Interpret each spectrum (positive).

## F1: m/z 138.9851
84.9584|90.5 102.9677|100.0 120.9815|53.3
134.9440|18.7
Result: Reads as inorganic or metal-containing ion. This scan alone may not settle the call. Eluted at 4.0 min.

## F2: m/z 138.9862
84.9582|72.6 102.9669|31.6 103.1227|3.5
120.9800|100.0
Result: Reads as inorganic or metal-containing ion. This scan alone may not settle the call. Eluted at 4.1 min.

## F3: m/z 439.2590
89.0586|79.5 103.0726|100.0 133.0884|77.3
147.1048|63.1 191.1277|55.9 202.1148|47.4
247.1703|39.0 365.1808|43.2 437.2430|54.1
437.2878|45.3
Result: Low-mass fragments fit 89.0586 C4H9O2+. Often a marker: 89.0586 (polyethylene glycol unit); isomers are possible. Eluted at 4.2 min.

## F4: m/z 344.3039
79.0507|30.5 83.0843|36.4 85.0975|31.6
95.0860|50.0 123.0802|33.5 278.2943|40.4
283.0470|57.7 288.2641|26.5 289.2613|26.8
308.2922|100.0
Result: Low-mass fragments fit 83.0843 C6H11+. Eluted at 5.4 min.

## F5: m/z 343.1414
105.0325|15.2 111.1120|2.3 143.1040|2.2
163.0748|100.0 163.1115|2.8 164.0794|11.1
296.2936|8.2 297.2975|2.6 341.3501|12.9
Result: Formula candidates: C17H19N4O4+, score 0.18. Eluted at 6.1 min.

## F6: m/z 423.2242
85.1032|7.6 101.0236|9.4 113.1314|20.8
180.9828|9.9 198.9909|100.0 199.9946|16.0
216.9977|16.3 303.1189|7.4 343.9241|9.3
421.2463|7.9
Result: Low-mass fragments fit 113.1314 C8H17+, 85.1032 C6H13+. Eluted at 6.2 min.

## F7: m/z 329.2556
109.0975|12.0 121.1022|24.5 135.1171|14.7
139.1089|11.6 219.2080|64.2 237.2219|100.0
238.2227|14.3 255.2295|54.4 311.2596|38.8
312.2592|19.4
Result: Low-mass fragments fit 121.1022 C9H13+. Formula candidates: C16H33N4O3+, score 0.13. Eluted at 6.7 min.

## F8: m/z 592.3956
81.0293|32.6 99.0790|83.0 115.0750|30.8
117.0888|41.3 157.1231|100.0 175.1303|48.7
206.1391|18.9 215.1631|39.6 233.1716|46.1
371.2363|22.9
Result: Not annotated. Eluted at 8.2 min.

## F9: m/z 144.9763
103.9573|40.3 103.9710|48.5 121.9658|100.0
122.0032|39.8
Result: Reads as inorganic or metal-containing ion. This scan alone may not settle the call. Eluted at 8.8 min.

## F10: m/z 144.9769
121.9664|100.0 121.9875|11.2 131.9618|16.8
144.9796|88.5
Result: Reads as inorganic or metal-containing ion. This scan alone may not settle the call. Eluted at 9.1 min.

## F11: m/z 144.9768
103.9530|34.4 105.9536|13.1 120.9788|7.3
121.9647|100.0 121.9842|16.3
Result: Reads as inorganic or metal-containing ion. Eluted at 9.7 min.

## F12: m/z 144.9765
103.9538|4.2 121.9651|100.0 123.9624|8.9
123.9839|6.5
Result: Reads as inorganic or metal-containing ion. This scan alone may not settle the call. Eluted at 9.7 min.

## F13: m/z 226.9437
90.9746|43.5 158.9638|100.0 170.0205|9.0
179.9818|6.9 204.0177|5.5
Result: Reads as inorganic or metal-containing ion. This scan alone may not settle the call. Eluted at 9.9 min.

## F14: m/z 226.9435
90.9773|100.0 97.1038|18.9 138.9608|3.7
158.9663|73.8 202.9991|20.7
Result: Reads as inorganic or metal-containing ion. Eluted at 9.9 min.

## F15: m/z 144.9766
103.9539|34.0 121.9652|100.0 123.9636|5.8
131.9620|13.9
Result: Reads as inorganic or metal-containing ion. Eluted at 9.9 min.

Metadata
Organism or sample type: Homo sapiens
Mass spectrometer: maXis
Study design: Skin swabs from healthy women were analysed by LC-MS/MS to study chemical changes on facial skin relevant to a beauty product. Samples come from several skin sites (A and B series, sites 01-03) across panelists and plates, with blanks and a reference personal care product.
Sample: method: C18 reverse phase, ESI positive, maXis; material: facial skin swab; extract: ethanol-water 1:1; clinical group: healthy
Study: Shiseido skin samples
